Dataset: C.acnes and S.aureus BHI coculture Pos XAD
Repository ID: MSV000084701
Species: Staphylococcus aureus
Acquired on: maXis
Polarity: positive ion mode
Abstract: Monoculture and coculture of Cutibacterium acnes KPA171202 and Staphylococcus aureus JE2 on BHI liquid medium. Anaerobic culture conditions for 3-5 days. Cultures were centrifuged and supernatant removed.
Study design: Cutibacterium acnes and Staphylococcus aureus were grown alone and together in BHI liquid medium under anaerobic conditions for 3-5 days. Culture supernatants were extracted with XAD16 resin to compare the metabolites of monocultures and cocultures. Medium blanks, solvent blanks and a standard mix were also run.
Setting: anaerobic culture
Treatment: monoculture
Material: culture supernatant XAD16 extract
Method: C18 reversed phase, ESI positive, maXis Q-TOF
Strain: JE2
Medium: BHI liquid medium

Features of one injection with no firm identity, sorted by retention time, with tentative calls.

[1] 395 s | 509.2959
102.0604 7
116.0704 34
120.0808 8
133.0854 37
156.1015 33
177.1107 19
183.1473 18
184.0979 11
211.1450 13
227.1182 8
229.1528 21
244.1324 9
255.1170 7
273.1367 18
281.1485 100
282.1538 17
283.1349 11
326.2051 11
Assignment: Fragments with one fitting formula: 156.1015 C8H14NO2+, 133.0854 C6H13O3+, 120.0808 C8H10N+, 116.0704 C5H10NO2+. Often a marker: 133.0854 (polyethylene glycol unit); isomers are possible. No formula scored well. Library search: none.

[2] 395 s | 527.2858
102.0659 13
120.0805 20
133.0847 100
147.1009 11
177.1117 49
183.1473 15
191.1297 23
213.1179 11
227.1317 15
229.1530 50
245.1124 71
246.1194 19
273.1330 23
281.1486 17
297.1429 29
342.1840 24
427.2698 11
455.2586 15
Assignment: Fragments with one fitting formula: 147.1009 C7H15O3+, 120.0805 C8H10N+, 102.0659 C3H8N3O+. Often a marker: 120.0805 (phenylalanine immonium); isomers are possible. No formula scored well. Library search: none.

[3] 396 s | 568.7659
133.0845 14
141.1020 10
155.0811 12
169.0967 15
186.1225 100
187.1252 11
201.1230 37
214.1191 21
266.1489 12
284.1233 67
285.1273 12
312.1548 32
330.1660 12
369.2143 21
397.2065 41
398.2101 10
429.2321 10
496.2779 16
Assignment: Fragments with one fitting formula: 169.0967 C8H13N2O2+, 155.0811 C7H11N2O2+, 141.1020 C7H13N2O+. No formula scored well. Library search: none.

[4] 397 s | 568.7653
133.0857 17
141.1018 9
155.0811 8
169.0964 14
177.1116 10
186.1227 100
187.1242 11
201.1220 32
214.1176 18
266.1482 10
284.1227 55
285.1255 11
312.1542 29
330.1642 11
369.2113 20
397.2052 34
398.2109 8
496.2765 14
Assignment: Fragments with one fitting formula: 169.0964 C8H13N2O2+, 155.0811 C7H11N2O2+, 141.1018 C7H13N2O+, 133.0857 C6H13O3+. Often a marker: 133.0857 (polyethylene glycol unit); isomers are possible. No formula scored well. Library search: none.

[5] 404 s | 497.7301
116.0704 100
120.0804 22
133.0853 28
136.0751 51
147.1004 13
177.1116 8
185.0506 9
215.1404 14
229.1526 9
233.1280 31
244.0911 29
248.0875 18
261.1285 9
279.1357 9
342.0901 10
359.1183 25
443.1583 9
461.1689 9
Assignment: Fragments with one fitting formula: 136.0751 C8H10NO+, 133.0853 C6H13O3+, 120.0804 C8H10N+, 116.0704 C5H10NO2+. Often a marker: 136.0751 (tyrosine immonium), 133.0853 (polyethylene glycol unit), 120.0804 (phenylalanine immonium); isomers are possible. No formula scored well. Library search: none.

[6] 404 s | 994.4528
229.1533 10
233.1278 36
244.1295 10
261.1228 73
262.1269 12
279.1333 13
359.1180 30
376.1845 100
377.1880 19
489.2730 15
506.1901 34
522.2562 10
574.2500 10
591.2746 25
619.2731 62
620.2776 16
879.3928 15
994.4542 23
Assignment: Best ion formula, uncertain: C47H64N9O15+.

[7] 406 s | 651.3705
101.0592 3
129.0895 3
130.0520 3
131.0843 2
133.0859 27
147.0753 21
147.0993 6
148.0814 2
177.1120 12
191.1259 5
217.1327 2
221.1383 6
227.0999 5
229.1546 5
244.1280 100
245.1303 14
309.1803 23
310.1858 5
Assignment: Best ion formula, uncertain: C31H51N6O9+. A better scan would help confirm this.

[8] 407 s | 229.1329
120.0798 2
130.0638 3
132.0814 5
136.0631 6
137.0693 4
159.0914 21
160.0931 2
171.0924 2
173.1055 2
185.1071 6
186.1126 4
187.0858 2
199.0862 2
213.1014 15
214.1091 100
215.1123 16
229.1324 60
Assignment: Main product ions: 213.1014 C13H13N2O+, 185.1071 C12H13N2+, 159.0914 C10H11N2+. [M+H]+ of C14H16N2O, probably Aureusimine B, CC(C)c1ncc(Cc2ccccc2)[nH]c1=O. Likely class: Diazines.
Possible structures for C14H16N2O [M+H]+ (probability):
Aureusimine B, CC(C)c1ncc(Cc2ccccc2)[nH]c1=O (0.72)
none of these (0.28)

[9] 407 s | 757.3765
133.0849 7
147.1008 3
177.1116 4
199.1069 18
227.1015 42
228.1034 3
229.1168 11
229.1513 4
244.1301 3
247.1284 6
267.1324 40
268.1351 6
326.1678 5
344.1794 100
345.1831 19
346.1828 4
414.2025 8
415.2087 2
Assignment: Best ion formula, uncertain: C37H53N6O11+.

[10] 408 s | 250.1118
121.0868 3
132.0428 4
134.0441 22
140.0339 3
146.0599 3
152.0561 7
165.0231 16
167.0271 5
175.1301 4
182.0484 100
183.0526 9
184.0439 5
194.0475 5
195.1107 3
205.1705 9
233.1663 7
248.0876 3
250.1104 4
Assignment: Neutral losses: C5H8 to 182.0484. Tentatively N-(3-methylbut-2-enyl)-2-methylsulfanyl-7H-purin-6-amine, CSc1nc(NCC=C(C)C)c2[nH]cnc2n1 (C11H15N5S, [M+H]+). A better scan would help confirm this.
Possible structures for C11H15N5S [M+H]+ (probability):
N-(3-methylbut-2-enyl)-2-methylsulfanyl-7H-purin-6-amine, CSc1nc(NCC=C(C)C)c2[nH]cnc2n1 (0.52)
none of these (0.48)

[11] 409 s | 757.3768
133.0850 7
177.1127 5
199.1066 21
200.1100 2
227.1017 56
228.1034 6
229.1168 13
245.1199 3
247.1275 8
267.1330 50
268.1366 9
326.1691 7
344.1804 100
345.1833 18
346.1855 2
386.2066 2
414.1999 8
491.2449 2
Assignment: Best ion formula, uncertain: C37H53N6O11+.

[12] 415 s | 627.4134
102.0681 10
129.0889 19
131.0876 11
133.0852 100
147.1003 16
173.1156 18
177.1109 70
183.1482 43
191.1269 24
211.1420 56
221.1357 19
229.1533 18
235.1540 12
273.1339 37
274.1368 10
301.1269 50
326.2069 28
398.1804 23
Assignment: Fragments with one fitting formula: 133.0852 C6H13O3+. Often a marker: 133.0852 (polyethylene glycol unit); isomers are possible. No formula scored well. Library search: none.

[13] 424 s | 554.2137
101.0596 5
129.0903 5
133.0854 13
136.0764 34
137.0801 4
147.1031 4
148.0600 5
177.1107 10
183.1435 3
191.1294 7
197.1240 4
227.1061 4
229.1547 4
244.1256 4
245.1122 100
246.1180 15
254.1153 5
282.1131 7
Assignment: Assigned ions: 245.1122 C10H17N2O5+, 133.0854 C6H13O3+. Best ion formula, uncertain: C28H32N3O9+.

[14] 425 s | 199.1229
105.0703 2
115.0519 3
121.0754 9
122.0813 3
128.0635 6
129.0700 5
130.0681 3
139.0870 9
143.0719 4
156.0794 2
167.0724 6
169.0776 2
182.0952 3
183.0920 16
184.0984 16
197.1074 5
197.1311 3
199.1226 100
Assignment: Neutral losses: NH3 to 182.0952, C6H6 to 121.0754. Ion C13H15N2+, likely [M+H]+ of C13H14N2; structure open. A better scan would help confirm this.

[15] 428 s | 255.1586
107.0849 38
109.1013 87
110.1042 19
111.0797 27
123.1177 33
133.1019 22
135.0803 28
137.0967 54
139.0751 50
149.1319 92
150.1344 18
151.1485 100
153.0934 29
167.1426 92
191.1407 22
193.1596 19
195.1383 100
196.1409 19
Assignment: Neutral losses: C2H4O2 to 195.1383, C5H8O4 to 123.1177, C6H10O4 to 109.1013. Ion formula C14H23O4+; adduct and structure open. A better scan would help confirm this.

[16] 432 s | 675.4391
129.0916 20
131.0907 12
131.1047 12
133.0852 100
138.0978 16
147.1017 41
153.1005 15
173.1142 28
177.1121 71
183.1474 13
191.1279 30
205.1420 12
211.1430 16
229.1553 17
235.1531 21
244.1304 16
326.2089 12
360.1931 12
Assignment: Fragments with one fitting formula: 133.0852 C6H13O3+. Often a marker: 133.0852 (polyethylene glycol unit); isomers are possible. No formula scored well. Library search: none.

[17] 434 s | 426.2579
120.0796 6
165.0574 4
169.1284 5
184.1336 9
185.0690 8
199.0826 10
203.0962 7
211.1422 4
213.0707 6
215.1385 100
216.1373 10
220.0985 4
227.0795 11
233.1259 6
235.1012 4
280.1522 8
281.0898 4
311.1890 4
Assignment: Best ion formula, uncertain: C21H36N3O6+. A better scan would help confirm this.

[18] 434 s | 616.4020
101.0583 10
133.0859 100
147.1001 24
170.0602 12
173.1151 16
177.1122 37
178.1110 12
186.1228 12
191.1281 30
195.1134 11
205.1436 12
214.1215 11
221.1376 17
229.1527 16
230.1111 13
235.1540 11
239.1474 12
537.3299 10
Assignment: Fragments with one fitting formula: 133.0859 C6H13O3+. Often a marker: 133.0859 (polyethylene glycol unit); isomers are possible. No formula scored well. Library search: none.

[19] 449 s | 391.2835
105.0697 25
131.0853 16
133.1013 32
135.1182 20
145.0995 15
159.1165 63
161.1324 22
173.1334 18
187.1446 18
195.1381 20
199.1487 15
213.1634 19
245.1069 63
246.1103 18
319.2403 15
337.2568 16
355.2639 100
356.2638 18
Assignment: Ion formula C24H39O4+; adduct and structure open. A better scan would help confirm this.

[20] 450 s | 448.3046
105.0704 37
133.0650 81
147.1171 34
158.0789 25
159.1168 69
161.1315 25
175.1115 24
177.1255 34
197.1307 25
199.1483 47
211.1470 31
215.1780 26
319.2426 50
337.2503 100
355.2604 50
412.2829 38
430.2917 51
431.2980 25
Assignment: Neutral losses: 2 H2O to 412.2829. Ion C26H42NO5+, likely [M+H]+ of C26H41NO5; structure open. Likely class: Steroids and steroid derivatives.

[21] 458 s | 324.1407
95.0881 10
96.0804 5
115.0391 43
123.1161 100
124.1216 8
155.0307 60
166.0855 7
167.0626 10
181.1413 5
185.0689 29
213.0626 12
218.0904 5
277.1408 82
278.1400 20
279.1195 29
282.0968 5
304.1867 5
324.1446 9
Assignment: Neutral losses: CH3NO to 279.1195. Ion C14H23NNaO6+, likely [M+Na]+ of C14H23NO6; structure open.

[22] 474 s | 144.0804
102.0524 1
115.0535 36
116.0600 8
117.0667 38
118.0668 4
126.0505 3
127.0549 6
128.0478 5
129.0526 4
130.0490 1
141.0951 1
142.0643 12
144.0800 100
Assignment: Neutral losses: NH3 to 127.0549. Ion formula C10H10N+; adduct and structure open. A better scan would help confirm this.

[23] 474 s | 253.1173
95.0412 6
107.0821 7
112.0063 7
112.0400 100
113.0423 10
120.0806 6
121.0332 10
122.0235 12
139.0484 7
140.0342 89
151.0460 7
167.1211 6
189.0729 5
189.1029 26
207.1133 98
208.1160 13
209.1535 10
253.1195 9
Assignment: Fragments with one fitting formula: 140.0342 C6H6NO3+, 120.0806 C8H10N+. No formula scored well. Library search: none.

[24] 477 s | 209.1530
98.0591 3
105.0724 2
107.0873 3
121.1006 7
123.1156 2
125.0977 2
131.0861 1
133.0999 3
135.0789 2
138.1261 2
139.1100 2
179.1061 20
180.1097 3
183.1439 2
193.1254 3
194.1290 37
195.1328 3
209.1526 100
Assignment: Ion C13H21O2+, likely [M+H]+ of C13H20O2; structure open. A better scan would help confirm this.

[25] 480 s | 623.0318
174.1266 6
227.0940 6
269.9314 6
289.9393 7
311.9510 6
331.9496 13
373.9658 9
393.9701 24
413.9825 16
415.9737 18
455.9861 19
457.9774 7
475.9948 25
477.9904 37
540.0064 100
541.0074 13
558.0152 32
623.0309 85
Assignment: Fragments with one fitting formula: 174.1266 C12H16N+. No formula scored well. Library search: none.
